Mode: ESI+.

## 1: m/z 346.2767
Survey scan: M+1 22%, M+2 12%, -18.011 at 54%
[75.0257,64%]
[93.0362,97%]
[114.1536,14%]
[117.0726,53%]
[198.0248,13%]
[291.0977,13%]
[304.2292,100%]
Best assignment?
Formula candidates: C19H40NO2S+ 0.41. Neutral losses: C3H6 to 304.2292. RT = 868 s CE 35.

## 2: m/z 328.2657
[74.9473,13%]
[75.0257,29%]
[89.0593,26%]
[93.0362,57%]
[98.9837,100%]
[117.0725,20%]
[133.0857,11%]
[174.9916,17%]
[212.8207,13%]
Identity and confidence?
Unassigned. The spectrum may be mixed. RT = 868 s CE 35.

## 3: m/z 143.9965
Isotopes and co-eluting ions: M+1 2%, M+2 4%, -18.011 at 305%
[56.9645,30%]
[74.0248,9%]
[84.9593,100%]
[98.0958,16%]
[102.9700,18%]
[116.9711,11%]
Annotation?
Likely inorganic or metal-containing ion. This scan alone may not settle the call. Estimated probability 0.78. RT = 869 s CE 35.

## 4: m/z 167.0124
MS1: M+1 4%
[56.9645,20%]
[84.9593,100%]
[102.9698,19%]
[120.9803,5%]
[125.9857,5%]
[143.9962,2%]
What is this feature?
Likely inorganic or metal-containing ion. Estimated probability 0.80. RT = 869 s CE 35.

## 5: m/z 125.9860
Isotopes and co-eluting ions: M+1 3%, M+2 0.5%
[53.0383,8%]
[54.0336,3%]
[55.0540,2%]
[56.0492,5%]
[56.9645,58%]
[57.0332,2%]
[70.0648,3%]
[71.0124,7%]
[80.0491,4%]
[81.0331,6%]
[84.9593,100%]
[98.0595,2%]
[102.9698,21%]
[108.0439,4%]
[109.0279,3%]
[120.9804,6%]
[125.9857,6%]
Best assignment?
Reads as calcium adduct ion (CaC3H4NO2+). Estimated probability 0.65. RT = 869 s CE 35.

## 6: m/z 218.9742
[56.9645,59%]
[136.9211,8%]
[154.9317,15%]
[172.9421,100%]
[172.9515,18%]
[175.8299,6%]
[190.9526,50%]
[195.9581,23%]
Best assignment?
Likely inorganic or metal-containing ion. Estimated probability 0.80. RT = 869 s CE 35.

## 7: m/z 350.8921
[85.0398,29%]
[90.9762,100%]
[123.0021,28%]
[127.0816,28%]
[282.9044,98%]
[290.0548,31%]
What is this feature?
Likely inorganic or metal-containing ion. This scan alone may not settle the call. Estimated probability 0.78. RT = 869 s CE 35.

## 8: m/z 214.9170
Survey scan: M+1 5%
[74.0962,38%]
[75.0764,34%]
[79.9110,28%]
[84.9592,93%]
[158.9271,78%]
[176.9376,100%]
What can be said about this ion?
Likely inorganic or metal-containing ion. Estimated probability 0.80. RT = 870 s CE 35.

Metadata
Organism or sample type: Homo sapiens
Mass spectrometer: Obitrap ID-X Tribrid
Study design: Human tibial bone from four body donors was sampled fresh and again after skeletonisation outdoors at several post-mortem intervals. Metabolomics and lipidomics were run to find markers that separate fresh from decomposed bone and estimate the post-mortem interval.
Clinical group: deceased body donor
Time: 219 days post-mortem
Material: tibial bone
Method: HILIC, positive ESI, metabolomics
Decomposition stage: Skeletonised
Project: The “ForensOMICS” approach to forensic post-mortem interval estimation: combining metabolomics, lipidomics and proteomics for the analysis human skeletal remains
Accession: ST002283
